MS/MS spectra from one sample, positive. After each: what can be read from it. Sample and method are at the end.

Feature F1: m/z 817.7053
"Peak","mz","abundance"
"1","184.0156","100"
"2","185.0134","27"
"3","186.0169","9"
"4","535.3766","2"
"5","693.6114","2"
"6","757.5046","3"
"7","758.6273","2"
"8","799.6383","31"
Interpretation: Best ion formula, uncertain: C47H96N2O6P+. The selected precursor is its M+2 isotope peak. RT = 24.4 min

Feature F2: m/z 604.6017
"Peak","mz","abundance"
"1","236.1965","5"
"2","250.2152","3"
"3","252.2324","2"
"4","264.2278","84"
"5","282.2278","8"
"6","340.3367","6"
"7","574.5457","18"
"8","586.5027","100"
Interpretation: Best ion formula, uncertain: C40H78NO2+. This scan alone may not settle the call. Much of the strong signal is not assigned to this ion. RT = 24.4 min

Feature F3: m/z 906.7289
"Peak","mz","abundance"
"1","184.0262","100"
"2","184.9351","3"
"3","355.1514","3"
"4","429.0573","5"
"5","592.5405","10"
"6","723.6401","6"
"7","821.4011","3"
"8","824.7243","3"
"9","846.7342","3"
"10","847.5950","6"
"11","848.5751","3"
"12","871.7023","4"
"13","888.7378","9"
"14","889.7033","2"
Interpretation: Best ion formula, uncertain: C54H101NO7P+. This scan alone may not settle the call. Much of the strong signal is not assigned to this ion. RT = 24.5 min

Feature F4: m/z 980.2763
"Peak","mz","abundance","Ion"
"1","221.1125","6",""
"2","248.9871","6","C7H5O10+"
"3","264.9561","7",""
"4","266.9474","9","C2H3O15+"
"5","281.0153","68",""
"6","284.9841","3",""
"7","295.0832","2",""
"8","298.9644","12",""
"9","324.9611","8",""
"10","326.9839","4",""
"11","340.9880","40",""
"12","354.9965","51",""
"13","358.9337","6","C5H4NaO17+"
"14","369.1616","3",""
"15","414.9617","9",""
"16","428.2781","4",""
"17","429.0444","100",""
"18","503.0085","81",""
"19","961.9606","4",""
"20","963.1050","7",""
Interpretation: Ion C45H51NNaO22+, likely [M+Na]+ of C45H51NO22; structure open. This scan alone may not settle the call. RT = 24.5 min

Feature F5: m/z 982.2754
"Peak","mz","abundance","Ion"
"1","221.1527","11","C14H21O2+"
"2","267.0912","14",""
"3","281.0837","94","C20H11NO+•"
"4","282.0712","45",""
"5","283.1374","28","C11H23O8+"
"6","299.0370","16",""
"7","325.0053","7",""
"8","341.0328","37",""
"9","342.1249","16","C23H18O3+•"
"10","343.0851","21","C21H13NO4+•"
"11","355.1922","52","C25H25NO+•"
"12","356.1809","23",""
"13","357.0751","27","C22H13O5+"
"14","415.0663","11","C20H15O10+"
"15","429.0496","100","C13H17O16+"
"16","430.0758","48","C20H16NO10+"
"17","431.0651","70","C13H19O16+"
"18","503.0435","49","C22H15O14+"
"19","504.1203","50","C16H26NO17+"
"20","505.0700","63",""
"21","964.4596","12",""
"22","965.2848","17",""
Interpretation: Best ion formula, uncertain: C43H52NO25+. This scan alone may not settle the call. RT = 24.5 min

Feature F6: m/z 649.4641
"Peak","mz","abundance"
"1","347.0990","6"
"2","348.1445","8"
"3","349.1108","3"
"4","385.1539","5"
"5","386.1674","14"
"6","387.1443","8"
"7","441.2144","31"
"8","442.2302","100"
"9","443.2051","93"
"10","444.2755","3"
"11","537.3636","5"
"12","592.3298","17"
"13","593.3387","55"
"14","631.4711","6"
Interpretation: Best ion formula, uncertain: C42H64O3P+. The selected precursor is its M+2 isotope peak. RT = 24.6 min

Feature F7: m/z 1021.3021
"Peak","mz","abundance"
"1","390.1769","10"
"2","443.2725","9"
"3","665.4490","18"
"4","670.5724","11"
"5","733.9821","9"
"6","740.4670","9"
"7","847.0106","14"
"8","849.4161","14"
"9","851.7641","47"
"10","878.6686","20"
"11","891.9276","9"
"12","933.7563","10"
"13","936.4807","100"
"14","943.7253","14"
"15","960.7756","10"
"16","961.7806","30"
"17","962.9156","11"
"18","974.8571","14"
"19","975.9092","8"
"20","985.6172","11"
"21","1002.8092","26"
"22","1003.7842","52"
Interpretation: Best ion formula, uncertain: C47H54N2NaO22+. This ion alone may not settle the call. Much of the strong signal is not assigned to this ion. RT = 24.6 min

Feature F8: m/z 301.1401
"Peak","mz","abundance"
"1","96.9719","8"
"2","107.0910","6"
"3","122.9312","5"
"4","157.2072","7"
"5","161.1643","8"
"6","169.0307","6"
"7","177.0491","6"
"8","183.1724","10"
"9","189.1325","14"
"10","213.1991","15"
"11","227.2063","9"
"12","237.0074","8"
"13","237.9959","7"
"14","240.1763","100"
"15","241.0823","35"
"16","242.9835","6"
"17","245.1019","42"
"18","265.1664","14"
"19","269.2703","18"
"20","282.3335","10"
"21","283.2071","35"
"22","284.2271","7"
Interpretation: Best ion formula, uncertain: C16H22NaO4+. RT = 24.6 min

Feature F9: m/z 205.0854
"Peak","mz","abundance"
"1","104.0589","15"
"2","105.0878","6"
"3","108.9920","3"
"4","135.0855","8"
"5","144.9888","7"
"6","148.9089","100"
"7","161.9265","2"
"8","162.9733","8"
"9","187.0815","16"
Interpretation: Best ion formula, uncertain: C12H13O3+. This scan alone may not settle the call. Much of the strong signal is not assigned to this ion. RT = 24.6 min

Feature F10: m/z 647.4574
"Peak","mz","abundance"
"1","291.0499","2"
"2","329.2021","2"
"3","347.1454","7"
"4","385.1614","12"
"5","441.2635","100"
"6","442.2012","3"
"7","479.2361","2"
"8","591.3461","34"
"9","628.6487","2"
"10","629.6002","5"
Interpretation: Composition C42H64O3P+; not identified further. This scan alone may not settle the call. Much of the strong signal is not assigned to this ion. RT = 24.7 min

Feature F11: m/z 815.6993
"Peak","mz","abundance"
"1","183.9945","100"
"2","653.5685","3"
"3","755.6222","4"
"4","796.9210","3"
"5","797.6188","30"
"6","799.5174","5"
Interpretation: Best ion formula, uncertain: C47H96N2O6P+. RT = 24.7 min

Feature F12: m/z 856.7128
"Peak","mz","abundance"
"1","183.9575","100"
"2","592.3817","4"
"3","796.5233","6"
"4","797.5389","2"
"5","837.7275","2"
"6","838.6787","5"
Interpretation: Best ion formula, uncertain: C50H99NO7P+. This scan alone may not settle the call. Much of the strong signal is not assigned to this ion. RT = 24.7 min

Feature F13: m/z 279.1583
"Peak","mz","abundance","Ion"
"1","149.0233","100","C8H5O3+"
Interpretation: Ion C16H23O4+, likely [M+H]+ of C16H22O4; structure open. Likely class: Benzene and substituted derivatives. RT = 24.7 min.
Candidates for C16H22O4 [M+H]+, with the chance of each: Dibutyl phthalate, CCCCOC(=O)c1ccccc1C(=O)OCCCC: 0.27; Diisobutyl phthalate, CC(C)COC(=O)c1ccccc1C(=O)OCC(C)C: 0.07; Octyl hydrogen phthalate, CCCCCCCCOC(=O)c1ccccc1C(=O)O: 0.07; none of these: 0.59

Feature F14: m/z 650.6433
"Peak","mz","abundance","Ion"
"1","95.0853","3",""
"2","109.1010","2",""
"3","264.2687","2",""
"4","266.2843","20","C18H36N+"
"5","268.3000","3",""
"6","282.2795","3",""
"7","284.2947","39","C18H38NO+"
"8","300.2895","3",""
"9","302.3052","7","C18H40NO2+"
"10","366.3731","3",""
"11","614.6235","8","C42H80NO+"
"12","632.6340","100","C42H82NO2+"
"13","650.6454","10","precursor"
Interpretation: Tentatively the lipid Cer 42:1;O2 (C42H83NO3, [M+H]+). RT = 24.7 min

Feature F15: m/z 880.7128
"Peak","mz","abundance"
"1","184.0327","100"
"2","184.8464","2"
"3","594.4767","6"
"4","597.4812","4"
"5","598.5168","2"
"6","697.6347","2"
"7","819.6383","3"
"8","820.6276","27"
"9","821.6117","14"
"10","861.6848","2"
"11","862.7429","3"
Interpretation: Best ion formula, uncertain: C52H99NO7P+. This scan alone may not settle the call. RT = 24.8 min

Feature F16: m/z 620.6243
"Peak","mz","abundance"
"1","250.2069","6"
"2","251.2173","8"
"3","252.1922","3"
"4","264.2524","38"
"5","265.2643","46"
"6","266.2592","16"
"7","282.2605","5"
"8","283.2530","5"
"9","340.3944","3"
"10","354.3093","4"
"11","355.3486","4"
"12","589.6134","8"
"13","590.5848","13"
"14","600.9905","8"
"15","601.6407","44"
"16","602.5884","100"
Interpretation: Tentatively the lipid Cer 41:1;O2 (C41H81NO3, [M+H-H2O]+). The selected precursor is its M+2 isotope peak. RT = 25.0 min

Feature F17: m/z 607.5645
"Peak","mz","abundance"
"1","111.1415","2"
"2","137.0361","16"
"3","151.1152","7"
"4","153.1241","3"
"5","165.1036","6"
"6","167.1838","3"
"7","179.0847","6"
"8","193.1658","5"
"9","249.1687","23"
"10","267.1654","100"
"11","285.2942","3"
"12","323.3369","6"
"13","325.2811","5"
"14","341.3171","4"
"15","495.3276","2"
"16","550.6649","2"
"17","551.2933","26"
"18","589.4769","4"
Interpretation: Composition C39H75O4+; not identified further. This scan alone may not settle the call. RT = 25.0 min

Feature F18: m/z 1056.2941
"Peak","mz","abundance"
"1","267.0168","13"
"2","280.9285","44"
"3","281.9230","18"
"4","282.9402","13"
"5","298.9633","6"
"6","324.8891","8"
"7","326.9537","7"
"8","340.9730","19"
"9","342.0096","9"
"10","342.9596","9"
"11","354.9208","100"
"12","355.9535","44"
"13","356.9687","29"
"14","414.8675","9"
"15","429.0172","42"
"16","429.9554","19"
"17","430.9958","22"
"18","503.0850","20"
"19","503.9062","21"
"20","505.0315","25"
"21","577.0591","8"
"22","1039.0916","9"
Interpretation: Likely siloxane background ion. This scan alone may not settle the call. RT = 25.0 min

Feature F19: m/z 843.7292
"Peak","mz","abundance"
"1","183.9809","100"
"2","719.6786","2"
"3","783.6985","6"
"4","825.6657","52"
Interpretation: Composition C49H100N2O6P+; not identified further. This scan alone may not settle the call. RT = 25.1 min

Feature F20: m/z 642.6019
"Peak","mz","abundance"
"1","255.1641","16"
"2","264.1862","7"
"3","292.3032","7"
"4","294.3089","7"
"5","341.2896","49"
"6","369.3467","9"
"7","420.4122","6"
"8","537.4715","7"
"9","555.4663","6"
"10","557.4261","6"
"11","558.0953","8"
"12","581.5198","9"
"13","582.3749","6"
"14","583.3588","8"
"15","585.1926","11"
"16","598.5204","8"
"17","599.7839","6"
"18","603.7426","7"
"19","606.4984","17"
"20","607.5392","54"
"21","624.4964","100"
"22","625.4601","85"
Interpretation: Best ion formula, uncertain: C39H80NO5+. RT = 25.1 min

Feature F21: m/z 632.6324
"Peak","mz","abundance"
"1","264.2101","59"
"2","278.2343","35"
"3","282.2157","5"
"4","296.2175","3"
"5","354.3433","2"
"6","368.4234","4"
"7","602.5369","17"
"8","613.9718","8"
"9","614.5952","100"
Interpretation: Best ion formula, uncertain: C42H82NO2+. This scan alone may not settle the call. RT = 25.1 min

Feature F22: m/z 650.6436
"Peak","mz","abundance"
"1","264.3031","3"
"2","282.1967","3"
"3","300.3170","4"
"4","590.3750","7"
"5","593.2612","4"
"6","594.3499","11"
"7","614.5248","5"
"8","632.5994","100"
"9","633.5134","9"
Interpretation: Composition C42H84NO3+; not identified further. This scan alone may not settle the call. Much of the strong signal is not assigned to this ion. RT = 25.2 min

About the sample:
Species: Homo sapiens
Instrument: LTQ Velos ETD
Study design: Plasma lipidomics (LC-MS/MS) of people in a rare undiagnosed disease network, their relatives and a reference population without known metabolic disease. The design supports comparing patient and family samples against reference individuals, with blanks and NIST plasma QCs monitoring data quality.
Method: LC-MS/MS lipidomics positive mode
Clinical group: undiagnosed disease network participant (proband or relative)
Material: blood plasma
Title: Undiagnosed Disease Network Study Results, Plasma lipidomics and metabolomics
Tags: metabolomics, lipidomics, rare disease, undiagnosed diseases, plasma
